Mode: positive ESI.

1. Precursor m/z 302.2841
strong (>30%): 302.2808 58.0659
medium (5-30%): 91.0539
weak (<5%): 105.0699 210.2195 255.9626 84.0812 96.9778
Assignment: Low-mass fragments fit 105.0699 C8H9+, 84.0812 C5H10N+. tR 4.9 min.

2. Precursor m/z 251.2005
strong (>30%): 191.1795 [C14H23+ (loss of C2H4O2)] 98.9845
medium (5-30%): 109.1013 [C8H13+] 95.0860 [C7H11+] 233.1905 [C16H25O+ (loss of H2O)] 215.1793 [C16H23+ (loss of 2 H2O)] 251.2003 [C16H27O2+ precursor] 135.1171 [C10H15+] 137.1330 [C10H17+] 81.0706 [C6H9+] 107.0861 [C8H11+] 123.1175 [C9H15+] 93.0701 [C7H9+] 224.1459 69.0705 [C5H9+] 181.1222 [C11H17O2+ (loss of C5H10)]
weak (<5%): 167.1073 [C10H15O2+ (loss of C6H12)] 173.1322 [C13H17+ (loss of C3H10O2)]
Assignment: Tentatively Sclareolide, CC1(C)CCCC2(C)C1CCC1(C)OC(=O)CC12 (C16H26O2, [M+H]+). Class: Naphthofurans. tR 4.9 min.
Candidates for C16H26O2 [M+H]+, with the chance of each: Sclareolide, CC1(C)CCCC2(C)C1CCC1(C)OC(=O)CC12: 65% | CC1CCC2C(C)(C)CCCC23OC(=O)CC13C: 7% | CC1CC2C(C)(C)CCCC2(C)C2CC(=O)OC12: 6% | CC1CCC2C(C)(C)CCCC23CC(=O)OC13C: 5% | CC1CCCC2(C)C1CCC(C)C21CCC(=O)O1: 3% | other: 14%

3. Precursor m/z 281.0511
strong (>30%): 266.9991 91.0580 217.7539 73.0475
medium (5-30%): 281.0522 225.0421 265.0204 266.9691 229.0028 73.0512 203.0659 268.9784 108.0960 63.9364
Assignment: Reads as siloxane background ion. tR 4.9 min.

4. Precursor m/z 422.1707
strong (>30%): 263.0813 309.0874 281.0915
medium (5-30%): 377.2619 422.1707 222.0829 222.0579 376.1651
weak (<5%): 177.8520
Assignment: Ion C23H24N3O5+, likely [M+H]+ of C23H23N3O5; structure open. tR 5.0 min.

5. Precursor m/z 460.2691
strong (>30%): 119.0859 [C9H11+]
medium (5-30%): 135.0807 [C9H11O+] 107.0857 [C8H11+] 69.0341 [C4H5O+]
weak (<5%): 303.3442 129.0543 296.6896 206.1124 52.9220
Assignment: Tentative composition C26H38NO6+. A better scan would help confirm this. tR 5.0 min.

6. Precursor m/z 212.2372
strong (>30%): 58.0659 [C3H8N+] 212.2374 [C14H30N+ precursor]
weak (<5%): 75.9252
Assignment: Ion formula C14H30N+; adduct and structure open. A better scan would help confirm this. tR 5.0 min.

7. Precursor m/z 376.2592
strong (>30%): 376.2592 [C21H34N3O3+ precursor] 57.0706 [C4H9+ (*C(C)(C)C)]
medium (5-30%): 302.1862 [C17H24N3O2+ (loss of C4H10O)] 209.1285 [C11H17N2O2+] 292.2019 [C16H26N3O2+ (*Nc1cc(NC(=O)C(C)(C)C)cc(NC(=O)C(C)(C)C)c1)] 293.1859 275.1753 [C16H23N2O2+ (*c1cc(NC(=O)C(C)(C)C)cc(NC(=O)C(C)(C)C)c1)]
weak (<5%): 218.1290 [C12H16N3O+] 126.0551 [C6H8NO2+] 358.2490 [C21H32N3O2+ (loss of H2O)] 219.1130 [C12H15N2O2+] 125.0710 [C6H9N2O+] 210.1126 [C11H16NO3+] 208.1446 [C11H18N3O+] 94.0613 274.1914
Assignment: [M+H]+ of C21H33N3O3, probably CC(C)(C)C(=O)Nc1cc(NC(=O)C(C)(C)C)cc(NC(=O)C(C)(C)C)c1. Class: Benzene and substituted derivatives. tR 5.0 min.
Candidates for C21H33N3O3 [M+H]+, with the chance of each: CC(C)(C)C(=O)Nc1cc(NC(=O)C(C)(C)C)cc(NC(=O)C(C)(C)C)c1: 75% | other: 25%

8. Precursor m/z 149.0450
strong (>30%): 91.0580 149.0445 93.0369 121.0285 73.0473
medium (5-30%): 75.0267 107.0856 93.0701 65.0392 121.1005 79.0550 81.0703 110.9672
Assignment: Not annotated. tR 5.1 min.

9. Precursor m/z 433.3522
strong (>30%): 81.0705 [C6H9+] 95.0860 [C7H11+] 57.0706 [C4H9+] 361.3102 [C24H41O2+ (loss of H8O4)] 67.0549 [C5H7+] 121.1014 [C9H13+] 379.3213 [C24H43O3+ (loss of 3 H2O)] 93.0704 [C7H9+] 109.1016 [C8H13+] 107.0860 [C8H11+] 83.0861 [C6H11+] 69.0705 [C5H9+] 135.1170 [C10H15+] 149.1326 [C11H17+]
medium (5-30%): 71.0861 [C5H11+] 79.0549 [C6H7+] 97.1016 [C7H13+] 55.0550 [C4H7+]
Assignment: Ion C24H49O6+, likely [M+H]+ of C24H48O6; structure open. tR 5.1 min.
Candidates for C24H48O6 [M+H]+, with the chance of each: CCCCCCCC(O)C(O)CCC(O)C(O)CCCCCCCCCCC(=O)O (in silico): 6% | Tetrasclerol F, CCCCCCCCCC(O)C(O)CCC(O)C(O)CCCCCCCCC(=O)O: 4% | other: 90%

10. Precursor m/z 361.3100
strong (>30%): 361.3100 [C24H41O2+ precursor] 93.0704 [C7H9+] 121.1014 [C9H13+] 81.0705 [C6H9+] 95.0860 [C7H11+] 107.0859 [C8H11+] 67.0549 [C5H7+] 135.1170 [C10H15+] 57.0706 [C4H9+] 79.0548 [C6H7+] 109.1015 [C8H13+] 69.0705 [C5H9+]
medium (5-30%): 105.0702 [C8H9+] 83.0861 [C6H11+] 149.1326 [C11H17+] 55.0549 [C4H7+] 343.2992 119.0859 [C9H11+]
Assignment: Likely the lipid FA 24:4 (C24H40O2, [M+H]+). tR 5.1 min.

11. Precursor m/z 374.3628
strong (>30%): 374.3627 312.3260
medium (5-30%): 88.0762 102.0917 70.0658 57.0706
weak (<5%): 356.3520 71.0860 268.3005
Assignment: Ion formula C22H48NO3+; adduct and structure open. tR 5.1 min.

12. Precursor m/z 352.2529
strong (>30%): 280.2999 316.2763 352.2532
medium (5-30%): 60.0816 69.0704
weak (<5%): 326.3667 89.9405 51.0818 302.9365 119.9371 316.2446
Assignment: Neutral losses: HCl to 316.2763. Low-mass fragments fit 69.0704 C5H9+. tR 5.2 min.

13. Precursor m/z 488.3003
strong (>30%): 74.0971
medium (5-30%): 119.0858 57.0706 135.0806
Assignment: Formula candidates: C28H42NO6+ (score 0.61, explains 85%). Under C28H42NO6+: fragments: 135.0806 C9H11O+, 119.0858 C9H11+, 74.0971 C4H12N+, 57.0706 C4H9+. tR 5.2 min.

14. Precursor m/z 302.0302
strong (>30%): 167.9936 [C7H6NS2+] 135.0441 [C8H7O2+] 107.0495 [C7H7O+]
medium (5-30%): 79.0547 [C6H7+] 256.0246 223.0449
weak (<5%): 284.0195 121.0108 302.0288 [C15H12NO2S2+ precursor] 95.0496 224.1736
Assignment: Tentatively 2-(1,3-benzothiazol-2-ylsulfanyl)-2-phenylacetic acid, O=C(O)C(Sc1nc2ccccc2s1)c1ccccc1 (C15H11NO2S2, [M+H]+). Class: Benzothiazoles. tR 5.2 min.
Candidates for C15H11NO2S2 [M+H]+, with the chance of each: 2-(1,3-benzothiazol-2-ylsulfanyl)-2-phenylacetic acid, O=C(O)C(Sc1nc2ccccc2s1)c1ccccc1: 65% | other: 35%

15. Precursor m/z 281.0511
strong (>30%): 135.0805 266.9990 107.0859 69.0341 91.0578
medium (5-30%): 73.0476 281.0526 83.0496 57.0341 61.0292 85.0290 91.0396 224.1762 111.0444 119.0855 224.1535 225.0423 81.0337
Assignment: Reads as siloxane background ion. A better scan would help confirm this. tR 5.3 min.

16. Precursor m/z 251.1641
strong (>30%): 195.1017 [C11H15O3+ (loss of C4H8)] 57.0706 [C4H9+] 251.1642 [C15H23O3+ precursor]
medium (5-30%): 139.0392 [C7H7O3+]
weak (<5%): 168.0219 56.9927
Assignment: Tentatively 3,5-Di-Tert-Butyl-4-Hydroxybenzoic Acid, CC(C)(C)c1cc(C(=O)O)cc(C(C)(C)C)c1O (C15H22O3, [M+H]+). Class: Benzene and substituted derivatives. tR 5.3 min.
Candidates for C15H22O3 [M+H]+, with the chance of each: 3,5-Di-Tert-Butyl-4-Hydroxybenzoic Acid, CC(C)(C)c1cc(C(=O)O)cc(C(C)(C)C)c1O: 51% | other: 49%

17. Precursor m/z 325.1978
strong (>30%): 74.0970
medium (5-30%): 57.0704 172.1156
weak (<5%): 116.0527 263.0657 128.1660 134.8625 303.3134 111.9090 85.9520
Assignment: Low-mass fragments fit 74.0970 C4H12N+, 57.0704 C4H9+. tR 5.3 min.

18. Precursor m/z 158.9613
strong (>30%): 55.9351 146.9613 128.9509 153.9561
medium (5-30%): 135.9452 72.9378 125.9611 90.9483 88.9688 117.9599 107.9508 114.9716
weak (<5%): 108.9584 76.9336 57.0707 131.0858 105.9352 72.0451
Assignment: Reads as inorganic or metal-containing ion. tR 5.3 min.

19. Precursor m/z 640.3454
strong (>30%): 337.2735 122.0602 [C7H8NO+] 188.0919 [C8H14NO4+]
medium (5-30%): 140.0706 [C7H10NO2+] 538.2933 [C28H45NO7P+] 152.0707 [C8H10NO2+] 81.0704 [C6H9+] 95.0860 [C7H11+] 220.0363 67.0548 [C5H7+] 170.0813 [C8H12NO3+] 556.3044 [C28H47NO8P+ (loss of CH8O4)] 86.0608 [C4H8NO+] 69.0705 [C5H9+] 93.0702 [C7H9+] 106.0652 [C7H8N+] 220.2629 109.1013 [C8H13+]
Assignment: Ion C29H55NO12P+, likely [M+H]+ of C29H54NO12P; structure open. tR 5.3 min.
Candidates for C29H54NO12P [M+H]+, with the chance of each: CCCCCC=CCC=CCCCCCCCC(=O)OCC(O)COP(=O)(O)OCCNCC1(O)OCC(O)C(O)C1O: 39% | CCCCCC=CCC=CCCCCCCCC(=O)OC(CO)COP(=O)(O)OCCNCC1(O)OCC(O)C(O)C1O: 27% | Hexosyl LPE 18:2, CCCCCC=CCC=CCCCCCCCC(=O)OC(CO)COP(=O)(O)OCCNC1OC(CO)C(O)C(O)C1O: 6% | other: 28%

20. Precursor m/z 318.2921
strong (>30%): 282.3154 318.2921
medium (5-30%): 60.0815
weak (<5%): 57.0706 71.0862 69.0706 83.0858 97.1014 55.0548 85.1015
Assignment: Tentative composition C19H41ClN+. tR 5.3 min.

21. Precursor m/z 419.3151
strong (>30%): 71.0862 [C5H11+] 149.0234 [C8H5O3+] 57.0705 [C4H9+] 85.1017 [C6H13+]
medium (5-30%): 303.3104 119.0854 [C9H11+] 103.9044
Assignment: Ion C26H43O4+, likely [M+H]+ of C26H42O4; structure open. Class: Benzene and substituted derivatives. tR 5.4 min.
Candidates for C26H42O4 [M+H]+, with the chance of each: Diisononyl phthalate, CC(C)CCCCCCOC(=O)c1ccccc1C(=O)OCCCCCCC(C)C: 30% | Bis(3,5,5-trimethylhexyl) phthalate, CC(CCOC(=O)c1ccccc1C(=O)OCCC(C)CC(C)(C)C)CC(C)(C)C: 5% | bis(2,4-dimethylheptyl) benzene-1,2-dicarboxylate, CCCC(C)CC(C)COC(=O)c1ccccc1C(=O)OCC(C)CC(C)CCC: 3% | other: 62%

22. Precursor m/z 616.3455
strong (>30%): 313.2733 188.0917 [C8H14NO4+] 122.0600 [C7H8NO+]
medium (5-30%): 152.0705 [C8H10NO2+] 140.0704 [C7H10NO2+] 57.0705 [C4H9+] 532.2987 71.0862 [C5H11+] 220.0368 [C7H11NO5P+] 106.0653 [C7H8N+] 514.2897 86.0601 [C4H8NO+] 363.2904 85.1019 [C6H13+] 111.1179 [C8H15+]
weak (<5%): 69.9800 352.9631
Assignment: Ion C27H55NO12P+, likely [M+H]+ of C27H54NO12P; structure open. Class: Glycerophospholipids. tR 5.4 min.
Candidates for C27H54NO12P [M+H]+, with the chance of each: CCCCCCCCCCCCCCCC(=O)OCC(O)COP(=O)(O)OCCNCC1(O)OCC(O)C(O)C1O: 41% | CCCCCCCCCCCCCCCC(=O)OC(CO)COP(=O)(O)OCCNCC1(O)OCC(O)C(O)C1O: 13% | other: 46%

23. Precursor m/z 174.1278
strong (>30%): 174.1279 [C12H16N+ precursor]
medium (5-30%): 132.0808 [C9H10N+ (loss of C3H6)] 118.0652 [C8H8N+ (loss of C4H8)] 159.1046 [C11H13N+•] 146.0962 [C10H12N+ (loss of C2H4)] 145.0886 [C10H11N+•]
weak (<5%): 169.0346 151.9413 144.0813 [C10H10N+ (loss of C2H6)] 158.0968 [C11H12N+ (loss of CH4)]
Assignment: [M+H]+ of C12H15N, probably 2,2,4-Trimethyl-1,2-dihydroquinoline, CC1=CC(C)(C)Nc2ccccc21. tR 5.5 min.
Candidates for C12H15N [M+H]+, with the chance of each: 2,2,4-Trimethyl-1,2-dihydroquinoline, CC1=CC(C)(C)Nc2ccccc21: 85% | other: 15%

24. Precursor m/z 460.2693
strong (>30%): 119.0859 [C9H11+]
medium (5-30%): 218.8798 135.0810 [C9H11O+] 107.0860 [C8H11+] 69.0342 [C4H5O+] 218.8541
weak (<5%): 326.9647 303.3401 74.0970 133.0658 218.0039 91.0895 406.2005
Assignment: Ion formula C26H38NO6+; adduct and structure open. A better scan would help confirm this. tR 5.5 min.

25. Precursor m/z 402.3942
strong (>30%): 402.3944 [C24H52NO3+ precursor] 340.3575 [C22H46NO+ (loss of C2H6O2)]
medium (5-30%): 88.0761 [C4H10NO+] 102.0918 [C5H12NO+] 303.3472 57.0707 [C4H9+] 70.0657 [C4H8N+] 303.3108 71.0862 [C5H11+] 167.1341 366.1460
Assignment: [M+H]+ of C24H51NO3; a weak lead is 2-[2-(2-hydroxyethoxy)ethyl-octadecylamino]ethanol, CCCCCCCCCCCCCCCCCCN(CCO)CCOCCO or something close to it. Class: Organonitrogen compounds. tR 5.5 min.
Candidates for C24H51NO3 [M+H]+, with the chance of each: 2-[2-(2-hydroxyethoxy)ethyl-octadecylamino]ethanol, CCCCCCCCCCCCCCCCCCN(CCO)CCOCCO: 63% | other: 37%

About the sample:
Listed for the study as a whole: Botrytis cinerea, Bacillus subtilis
Instrument: Q Exactive HF
Study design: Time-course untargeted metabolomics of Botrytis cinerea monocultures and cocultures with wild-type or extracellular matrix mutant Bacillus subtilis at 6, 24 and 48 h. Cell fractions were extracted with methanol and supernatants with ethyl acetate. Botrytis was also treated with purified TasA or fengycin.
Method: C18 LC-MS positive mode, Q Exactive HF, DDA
Title: Botrytis-Bacillus - Interaction
Tags: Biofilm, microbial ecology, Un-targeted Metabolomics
